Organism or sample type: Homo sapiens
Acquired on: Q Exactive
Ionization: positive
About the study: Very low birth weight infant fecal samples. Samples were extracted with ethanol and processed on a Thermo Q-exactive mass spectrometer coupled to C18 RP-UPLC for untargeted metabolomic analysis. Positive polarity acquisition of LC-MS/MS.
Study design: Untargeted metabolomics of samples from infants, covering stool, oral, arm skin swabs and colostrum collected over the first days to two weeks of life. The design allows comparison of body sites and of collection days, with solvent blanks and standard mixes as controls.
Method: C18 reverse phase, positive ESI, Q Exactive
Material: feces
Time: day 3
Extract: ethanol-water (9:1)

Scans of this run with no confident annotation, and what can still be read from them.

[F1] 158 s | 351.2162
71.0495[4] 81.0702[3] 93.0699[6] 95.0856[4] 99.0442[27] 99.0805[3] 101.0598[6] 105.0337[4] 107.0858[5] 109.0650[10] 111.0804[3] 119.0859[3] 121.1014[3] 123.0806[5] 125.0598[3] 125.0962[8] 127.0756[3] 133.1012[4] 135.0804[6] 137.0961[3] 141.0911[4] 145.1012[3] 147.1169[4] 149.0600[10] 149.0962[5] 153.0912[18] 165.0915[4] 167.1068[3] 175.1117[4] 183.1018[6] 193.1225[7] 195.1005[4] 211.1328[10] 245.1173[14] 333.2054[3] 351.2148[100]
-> The ion is C20H31O5+. A better scan would help confirm this.
Fragment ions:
  71.0495 C4H7O+
  81.0702 C6H9+
  93.0699 C7H9+
  95.0856 C7H11+
  99.0442 C5H7O2+
  99.0805 C6H11O+
  101.0598 C5H9O2+
  105.0337 C7H5O+
  107.0858 C8H11+
  109.0650 C7H9O+
  111.0804 C7H11O+
  119.0859 C9H11+
  121.1014 C9H13+
  123.0806 C8H11O+
  125.0598 C7H9O2+
  125.0962 C8H13O+
  127.0756 C7H11O2+
  133.1012 C10H13+
  135.0804 C9H11O+
  137.0961 C9H13O+
  141.0911 C8H13O2+
  145.1012 C11H13+
  147.1169 C11H15+
  149.0600 C9H9O2+
  149.0962 C10H13O+
  153.0912 C9H13O2+
  165.0915 C10H13O2+
  167.1068 C10H15O2+
  175.1117 C12H15O+
  183.1018 C10H15O3+
  193.1225 C12H17O2+
  195.1005 C11H15O3+
  211.1328 C12H19O3+
  333.2054 C20H29O4+ (H2O lost)
  351.2148 precursor

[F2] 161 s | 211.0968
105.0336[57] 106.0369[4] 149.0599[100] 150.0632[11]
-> [M+H]+ of C11H14O4; a weak lead is 2-(2-Hydroxyethoxy)ethyl benzoate, O=C(OCCOCCO)c1ccccc1 or something close to it. Class: Benzene and substituted derivatives.
Possible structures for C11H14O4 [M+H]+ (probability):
  2-(2-Hydroxyethoxy)ethyl benzoate, O=C(OCCOCCO)c1ccccc1: 44%
  other: 56%
Fragment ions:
  105.0336 C7H5O+
  149.0599 C9H9O2+ (C2H6O2 lost)

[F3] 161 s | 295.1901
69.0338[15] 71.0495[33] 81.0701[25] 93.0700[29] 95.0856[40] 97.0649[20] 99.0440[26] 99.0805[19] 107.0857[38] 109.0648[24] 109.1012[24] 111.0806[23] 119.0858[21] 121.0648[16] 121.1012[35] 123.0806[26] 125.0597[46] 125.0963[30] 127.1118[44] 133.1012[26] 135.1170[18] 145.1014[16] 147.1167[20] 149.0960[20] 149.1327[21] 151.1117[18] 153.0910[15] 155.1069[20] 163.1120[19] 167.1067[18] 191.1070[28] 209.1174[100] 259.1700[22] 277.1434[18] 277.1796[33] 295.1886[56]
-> Likely formula C17H26O4 ([M+H]+, ion C17H27O4+).
Fragment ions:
  69.0338 C4H5O+
  71.0495 C4H7O+
  81.0701 C6H9+
  93.0700 C7H9+
  95.0856 C7H11+
  97.0649 C6H9O+
  99.0440 C5H7O2+
  99.0805 C6H11O+
  107.0857 C8H11+
  109.0648 C7H9O+
  109.1012 C8H13+
  111.0806 C7H11O+
  119.0858 C9H11+
  121.0648 C8H9O+
  121.1012 C9H13+
  123.0806 C8H11O+
  125.0597 C7H9O2+
  125.0963 C8H13O+
  127.1118 C8H15O+
  133.1012 C10H13+
  135.1170 C10H15+
  145.1014 C11H13+
  147.1167 C11H15+
  149.0960 C10H13O+
  149.1327 C11H17+
  151.1117 C10H15O+
  153.0910 C9H13O2+
  155.1069 C9H15O2+
  163.1120 C11H15O+
  167.1067 C10H15O2+
  191.1070 C12H15O2+
  209.1174 C12H17O3+ (C5H10O lost)
  259.1700 C17H23O2+ (2 H2O lost)
  277.1796 C17H25O3+ (H2O lost)
  295.1886 precursor

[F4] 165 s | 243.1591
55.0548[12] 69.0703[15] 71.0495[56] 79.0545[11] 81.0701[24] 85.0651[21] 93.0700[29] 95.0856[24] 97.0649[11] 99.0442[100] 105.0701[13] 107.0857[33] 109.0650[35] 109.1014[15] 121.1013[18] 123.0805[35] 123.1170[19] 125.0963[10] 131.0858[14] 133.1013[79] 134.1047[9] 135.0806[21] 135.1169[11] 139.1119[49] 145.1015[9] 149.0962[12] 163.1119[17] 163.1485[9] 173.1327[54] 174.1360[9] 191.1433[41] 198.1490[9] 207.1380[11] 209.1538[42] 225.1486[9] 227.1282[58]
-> Likely formula C13H22O4 ([M+H]+, ion C13H23O4+).
Fragment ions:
  55.0548 C4H7+
  69.0703 C5H9+
  71.0495 C4H7O+
  79.0545 C6H7+
  81.0701 C6H9+
  85.0651 C5H9O+
  93.0700 C7H9+
  95.0856 C7H11+
  97.0649 C6H9O+
  99.0442 C5H7O2+
  105.0701 C8H9+
  107.0857 C8H11+
  109.0650 C7H9O+
  109.1014 C8H13+
  121.1013 C9H13+
  123.0805 C8H11O+
  123.1170 C9H15+
  125.0963 C8H13O+
  131.0858 C10H11+
  133.1013 C10H13+
  135.1169 C10H15+
  139.1119 C9H15O+
  145.1015 C11H13+ (C2H10O4 lost)
  149.0962 C10H13O+ (C3H10O3 lost)
  163.1119 C11H15O+ (C2H8O3 lost)
  163.1485 C12H19+ (CH4O4 lost)
  207.1380 C13H19O2+ (2 H2O lost)
  225.1486 C13H21O3+ (H2O lost)
  227.1282 C12H19O4+ (CH4 lost)

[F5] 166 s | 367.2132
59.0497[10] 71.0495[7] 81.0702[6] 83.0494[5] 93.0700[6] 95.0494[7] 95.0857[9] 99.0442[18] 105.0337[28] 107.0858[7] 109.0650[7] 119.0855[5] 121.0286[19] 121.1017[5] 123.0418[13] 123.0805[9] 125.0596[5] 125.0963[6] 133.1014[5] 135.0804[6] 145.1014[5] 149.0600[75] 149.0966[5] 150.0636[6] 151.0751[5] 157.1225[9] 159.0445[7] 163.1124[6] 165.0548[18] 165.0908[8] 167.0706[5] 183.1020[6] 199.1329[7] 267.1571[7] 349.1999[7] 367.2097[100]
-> Likely formula C20H30O6 ([M+H]+, ion C20H31O6+).
Fragment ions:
  59.0497 C3H7O+
  71.0495 C4H7O+
  81.0702 C6H9+
  83.0494 C5H7O+
  93.0700 C7H9+
  95.0494 C6H7O+
  95.0857 C7H11+
  99.0442 C5H7O2+
  105.0337 C7H5O+
  107.0858 C8H11+
  109.0650 C7H9O+
  119.0855 C9H11+
  121.0286 C7H5O2+
  121.1017 C9H13+
  123.0805 C8H11O+
  125.0596 C7H9O2+
  125.0963 C8H13O+
  133.1014 C10H13+
  135.0804 C9H11O+
  145.1014 C11H13+
  149.0600 C9H9O2+
  149.0966 C10H13O+
  151.0751 C9H11O2+
  157.1225 C9H17O2+
  159.0445 C10H7O2+
  163.1124 C11H15O+
  165.0548 C9H9O3+
  165.0908 C10H13O2+
  167.0706 C9H11O3+
  183.1020 C10H15O3+
  199.1329 C11H19O3+
  349.1999 C20H29O5+ (H2O lost)
  367.2097 precursor

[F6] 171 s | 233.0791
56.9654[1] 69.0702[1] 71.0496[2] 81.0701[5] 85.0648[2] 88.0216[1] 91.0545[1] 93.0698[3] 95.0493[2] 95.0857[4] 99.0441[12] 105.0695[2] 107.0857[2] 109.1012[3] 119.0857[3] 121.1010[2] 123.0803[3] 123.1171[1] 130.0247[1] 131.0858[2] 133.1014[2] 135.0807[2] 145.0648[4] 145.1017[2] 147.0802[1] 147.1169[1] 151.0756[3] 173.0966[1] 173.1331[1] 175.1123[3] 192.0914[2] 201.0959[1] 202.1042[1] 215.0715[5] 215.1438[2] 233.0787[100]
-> Likely formula C11H14O4 ([M+Na]+, ion C11H14NaO4+). A better scan would help confirm this.
Possible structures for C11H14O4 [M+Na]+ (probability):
  COc1ccc(CCC(=O)O)cc1OC: 11%
  other: 89%
Fragment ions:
  69.0702 C5H9+
  71.0496 C4H7O+
  81.0701 C6H9+
  85.0648 C5H9O+
  91.0545 C7H7+
  93.0698 C7H9+
  95.0493 C6H7O+
  95.0857 C7H11+
  99.0441 C5H7O2+
  105.0695 C8H9+
  107.0857 C8H11+
  109.1012 C8H13+
  119.0857 C9H11+
  121.1010 C9H13+
  123.0803 C8H11O+
  131.0858 C10H11+
  135.0807 C9H11O+ (C2H3NaO3 lost)
  145.0648 C10H9O+ (CH5NaO3 lost)
  147.0802 C10H11O+ (CH3NaO3 lost)
  151.0756 C9H11O2+ (C2H3NaO2 lost)
  233.0787 precursor

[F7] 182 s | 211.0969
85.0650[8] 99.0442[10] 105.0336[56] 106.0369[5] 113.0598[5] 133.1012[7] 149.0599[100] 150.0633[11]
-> [M+H]+ of C11H14O4; a weak lead is 2-(2-Hydroxyethoxy)ethyl benzoate, O=C(OCCOCCO)c1ccccc1 or something close to it.
Possible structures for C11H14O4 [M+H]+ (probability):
  2-(2-Hydroxyethoxy)ethyl benzoate, O=C(OCCOCCO)c1ccccc1: 43%
  other: 57%
Fragment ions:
  85.0650 C5H9O+
  99.0442 C5H7O2+
  105.0336 C7H5O+
  113.0598 C6H9O2+ (C5H6O2 lost)
  133.1012 C10H13+ (CH2O4 lost)
  149.0599 C9H9O2+ (C2H6O2 lost)

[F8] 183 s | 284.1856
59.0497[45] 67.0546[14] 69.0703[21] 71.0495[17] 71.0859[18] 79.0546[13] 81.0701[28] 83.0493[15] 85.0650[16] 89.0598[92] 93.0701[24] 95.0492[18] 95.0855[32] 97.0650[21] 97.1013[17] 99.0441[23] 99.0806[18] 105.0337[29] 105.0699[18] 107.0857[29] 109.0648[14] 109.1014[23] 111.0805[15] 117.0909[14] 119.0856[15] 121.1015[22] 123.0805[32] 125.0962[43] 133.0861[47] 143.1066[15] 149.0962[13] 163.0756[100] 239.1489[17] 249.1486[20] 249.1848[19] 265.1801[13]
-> Likely formula C15H22O4 ([M+NH4]+, ion C15H26NO4+). A better scan would help confirm this.
Fragment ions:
  59.0497 C3H7O+
  67.0546 C5H7+
  69.0703 C5H9+
  71.0495 C4H7O+
  71.0859 C5H11+
  79.0546 C6H7+
  81.0701 C6H9+
  83.0493 C5H7O+
  85.0650 C5H9O+
  93.0701 C7H9+
  95.0492 C6H7O+
  95.0855 C7H11+
  97.0650 C6H9O+
  97.1013 C7H13+
  99.0441 C5H7O2+
  99.0806 C6H11O+
  105.0337 C7H5O+
  105.0699 C8H9+
  107.0857 C8H11+
  109.0648 C7H9O+
  109.1014 C8H13+
  111.0805 C7H11O+
  117.0909 C6H13O2+
  119.0856 C9H11+
  121.1015 C9H13+
  123.0805 C8H11O+
  125.0962 C8H13O+
  143.1066 C8H15O2+
  149.0962 C10H13O+
  249.1486 C15H21O3+ (H2O + NH3 lost)

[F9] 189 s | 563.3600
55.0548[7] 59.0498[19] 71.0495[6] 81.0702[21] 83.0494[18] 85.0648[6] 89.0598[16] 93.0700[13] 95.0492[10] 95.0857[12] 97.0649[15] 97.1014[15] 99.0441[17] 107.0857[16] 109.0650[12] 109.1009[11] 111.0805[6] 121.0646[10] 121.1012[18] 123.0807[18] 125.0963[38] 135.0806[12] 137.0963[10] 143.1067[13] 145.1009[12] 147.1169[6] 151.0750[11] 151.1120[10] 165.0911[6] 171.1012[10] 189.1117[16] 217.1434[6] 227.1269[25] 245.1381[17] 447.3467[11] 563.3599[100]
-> Fragments with one fitting formula: 147.1169 C11H15+, 145.1009 C11H13+, 121.1012 C9H13+, 109.1009 C8H13+, 107.0857 C8H11+, 97.1014 C7H13+, 95.0857 C7H11+, 93.0700 C7H9+, 89.0598 C4H9O2+, 81.0702 C6H9+, 59.0498 C3H7O+, 55.0548 C4H7+. Often a marker: 89.0598 (polyethylene glycol unit); isomers are possible. Ranked ion formulas (unconfirmed): C32H51O8+, score 0.26.

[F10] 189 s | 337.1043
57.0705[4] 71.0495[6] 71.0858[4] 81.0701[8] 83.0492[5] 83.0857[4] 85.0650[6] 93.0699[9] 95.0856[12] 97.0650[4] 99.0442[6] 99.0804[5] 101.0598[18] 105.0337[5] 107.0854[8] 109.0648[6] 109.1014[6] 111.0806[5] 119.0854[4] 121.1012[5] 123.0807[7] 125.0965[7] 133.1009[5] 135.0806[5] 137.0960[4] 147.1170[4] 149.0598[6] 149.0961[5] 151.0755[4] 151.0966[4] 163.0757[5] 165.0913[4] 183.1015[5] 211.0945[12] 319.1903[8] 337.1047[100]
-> Best ion formula, uncertain: C15H22KO6+. A better scan would help confirm this.
Fragment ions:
  57.0705 C4H9+
  71.0495 C4H7O+
  71.0858 C5H11+
  81.0701 C6H9+
  83.0492 C5H7O+
  83.0857 C6H11+
  85.0650 C5H9O+
  93.0699 C7H9+
  95.0856 C7H11+
  97.0650 C6H9O+
  99.0442 C5H7O2+
  99.0804 C6H11O+
  101.0598 C5H9O2+
  105.0337 C7H5O+
  107.0854 C8H11+
  109.0648 C7H9O+
  109.1014 C8H13+
  111.0806 C7H11O+
  119.0854 C9H11+
  121.1012 C9H13+
  123.0807 C8H11O+
  125.0965 C8H13O+
  133.1009 C10H13+
  135.0806 C9H11O+
  137.0960 C9H13O+
  147.1170 C11H15+
  149.0598 C9H9O2+
  149.0961 C10H13O+
  151.0755 C9H11O2+
  151.0966 C6H15O4+
  163.0757 C10H11O2+
  165.0913 C10H13O2+
  183.1015 C10H15O3+
  337.1047 precursor

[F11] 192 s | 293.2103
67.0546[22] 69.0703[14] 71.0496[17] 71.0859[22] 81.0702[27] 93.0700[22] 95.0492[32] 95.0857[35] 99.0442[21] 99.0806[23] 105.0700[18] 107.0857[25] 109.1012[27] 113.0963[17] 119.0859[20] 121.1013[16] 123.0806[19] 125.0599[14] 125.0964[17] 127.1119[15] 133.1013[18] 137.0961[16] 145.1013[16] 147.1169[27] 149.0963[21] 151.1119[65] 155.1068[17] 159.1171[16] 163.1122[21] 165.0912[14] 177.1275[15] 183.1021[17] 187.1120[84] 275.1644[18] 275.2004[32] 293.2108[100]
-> The ion is C18H29O3+.
Fragment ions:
  67.0546 C5H7+
  69.0703 C5H9+
  71.0496 C4H7O+
  71.0859 C5H11+
  81.0702 C6H9+
  93.0700 C7H9+
  95.0492 C6H7O+
  95.0857 C7H11+
  99.0442 C5H7O2+
  99.0806 C6H11O+
  105.0700 C8H9+
  107.0857 C8H11+
  109.1012 C8H13+
  113.0963 C7H13O+
  119.0859 C9H11+
  121.1013 C9H13+
  123.0806 C8H11O+
  125.0599 C7H9O2+
  125.0964 C8H13O+
  127.1119 C8H15O+
  133.1013 C10H13+
  137.0961 C9H13O+
  145.1013 C11H13+
  147.1169 C11H15+
  149.0963 C10H13O+
  151.1119 C10H15O+
  155.1068 C9H15O2+
  159.1171 C12H15+
  163.1122 C11H15O+
  165.0912 C10H13O2+
  177.1275 C12H17O+
  183.1021 C10H15O3+
  275.2004 C18H27O2+ (H2O lost)
  293.2108 precursor

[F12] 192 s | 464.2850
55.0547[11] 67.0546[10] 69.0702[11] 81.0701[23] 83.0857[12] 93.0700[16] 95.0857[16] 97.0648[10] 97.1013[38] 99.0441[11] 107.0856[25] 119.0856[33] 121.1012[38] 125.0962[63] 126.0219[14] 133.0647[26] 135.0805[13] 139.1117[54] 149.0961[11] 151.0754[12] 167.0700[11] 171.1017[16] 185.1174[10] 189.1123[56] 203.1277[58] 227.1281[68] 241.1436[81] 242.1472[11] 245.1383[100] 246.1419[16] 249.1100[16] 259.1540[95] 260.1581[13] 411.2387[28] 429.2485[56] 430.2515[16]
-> Best ion formula, uncertain: C22H42NO9+.
Fragment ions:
  55.0547 C4H7+
  67.0546 C5H7+
  69.0702 C5H9+
  81.0701 C6H9+
  83.0857 C6H11+
  93.0700 C7H9+
  95.0857 C7H11+
  97.0648 C6H9O+
  97.1013 C7H13+
  99.0441 C5H7O2+
  107.0856 C8H11+
  119.0856 C9H11+
  121.1012 C9H13+
  125.0962 C8H13O+
  133.0647 C9H9O+
  135.0805 C9H11O+
  139.1117 C9H15O+
  149.0961 C10H13O+
  151.0754 C9H11O2+
  167.0700 C9H11O3+
  171.1017 C9H15O3+
  185.1174 C10H17O3+
  189.1123 C9H17O4+
  203.1277 C10H19O4+
  227.1281 C12H19O4+
  241.1436 C13H21O4+
  245.1383 C12H21O5+
  259.1540 C13H23O5+
  411.2387 C22H35O7+ (2 H2O + NH3 lost)
  429.2485 C22H37O8+ (H2O + NH3 lost)

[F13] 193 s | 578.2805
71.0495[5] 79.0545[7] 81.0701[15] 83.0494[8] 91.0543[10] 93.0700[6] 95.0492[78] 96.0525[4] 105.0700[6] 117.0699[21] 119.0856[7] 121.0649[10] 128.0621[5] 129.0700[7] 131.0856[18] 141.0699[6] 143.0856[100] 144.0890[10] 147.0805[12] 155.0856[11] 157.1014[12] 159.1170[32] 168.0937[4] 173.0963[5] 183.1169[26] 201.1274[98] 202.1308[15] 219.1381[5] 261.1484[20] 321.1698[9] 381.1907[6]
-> Likely formula C26H40O13 ([M+NH4]+, ion C26H44NO13+).
Fragment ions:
  71.0495 C4H7O+
  79.0545 C6H7+
  81.0701 C6H9+
  83.0494 C5H7O+
  91.0543 C7H7+
  93.0700 C7H9+
  95.0492 C6H7O+
  105.0700 C8H9+
  117.0699 C9H9+
  119.0856 C9H11+
  121.0649 C8H9O+
  129.0700 C10H9+
  131.0856 C10H11+
  141.0699 C11H9+
  143.0856 C11H11+
  147.0805 C10H11O+
  155.0856 C12H11+
  157.1014 C12H13+
  159.1170 C12H15+
  173.0963 C12H13O+
  183.1169 C14H15+
  201.1274 C14H17O+
  219.1381 C14H19O2+
  261.1484 C16H21O3+
  321.1698 C18H25O5+
  381.1907 C20H29O7+

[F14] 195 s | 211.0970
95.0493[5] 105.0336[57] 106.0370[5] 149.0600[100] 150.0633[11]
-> [M+H]+ of C11H14O4; a weak lead is 2-(2-Hydroxyethoxy)ethyl benzoate, O=C(OCCOCCO)c1ccccc1 or something close to it.
Possible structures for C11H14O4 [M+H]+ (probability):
  2-(2-Hydroxyethoxy)ethyl benzoate, O=C(OCCOCCO)c1ccccc1: 44%
  other: 56%
Fragment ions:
  95.0493 C6H7O+
  105.0336 C7H5O+
  149.0600 C9H9O2+ (C2H6O2 lost)

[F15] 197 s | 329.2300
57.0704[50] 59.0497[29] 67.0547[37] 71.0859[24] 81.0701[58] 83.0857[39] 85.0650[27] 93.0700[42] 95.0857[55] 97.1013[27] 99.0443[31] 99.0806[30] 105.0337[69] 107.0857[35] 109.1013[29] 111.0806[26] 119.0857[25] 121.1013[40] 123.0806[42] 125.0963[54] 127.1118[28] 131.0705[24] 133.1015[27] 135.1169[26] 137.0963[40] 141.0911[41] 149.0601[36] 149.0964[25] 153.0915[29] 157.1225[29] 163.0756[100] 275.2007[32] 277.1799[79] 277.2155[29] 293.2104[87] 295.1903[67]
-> Best ion formula, uncertain: C18H33O5+. A better scan would help confirm this.
Fragment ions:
  57.0704 C4H9+
  59.0497 C3H7O+
  67.0547 C5H7+
  71.0859 C5H11+
  81.0701 C6H9+
  83.0857 C6H11+
  85.0650 C5H9O+
  93.0700 C7H9+
  95.0857 C7H11+
  97.1013 C7H13+
  99.0443 C5H7O2+
  99.0806 C6H11O+
  105.0337 C7H5O+
  107.0857 C8H11+
  109.1013 C8H13+
  111.0806 C7H11O+
  119.0857 C9H11+
  121.1013 C9H13+
  123.0806 C8H11O+
  125.0963 C8H13O+
  127.1118 C8H15O+
  131.0705 C6H11O3+
  133.1015 C10H13+
  135.1169 C10H15+
  137.0963 C9H13O+
  141.0911 C8H13O2+
  149.0601 C9H9O2+
  149.0964 C10H13O+
  153.0915 C9H13O2+
  157.1225 C9H17O2+
  163.0756 C10H11O2+
  275.2007 C18H27O2+ (3 H2O lost)
  277.1799 C17H25O3+ (CH8O2 lost)
  293.2104 C18H29O3+ (2 H2O lost)
  295.1903 C17H27O4+ (CH6O lost)

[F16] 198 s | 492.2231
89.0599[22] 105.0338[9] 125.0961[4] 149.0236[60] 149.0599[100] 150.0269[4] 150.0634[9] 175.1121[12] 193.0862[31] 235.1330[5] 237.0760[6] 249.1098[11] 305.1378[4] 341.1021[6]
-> Likely formula C25H30O9 ([M+NH4]+, ion C25H34NO9+).
Fragment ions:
  89.0599 C4H9O2+
  105.0338 C7H5O+
  125.0961 C8H13O+
  149.0236 C8H5O3+
  149.0599 C9H9O2+
  175.1121 C12H15O+
  193.0862 C11H13O3+
  235.1330 C14H19O3+
  237.0760 C12H13O5+
  305.1378 C17H21O5+
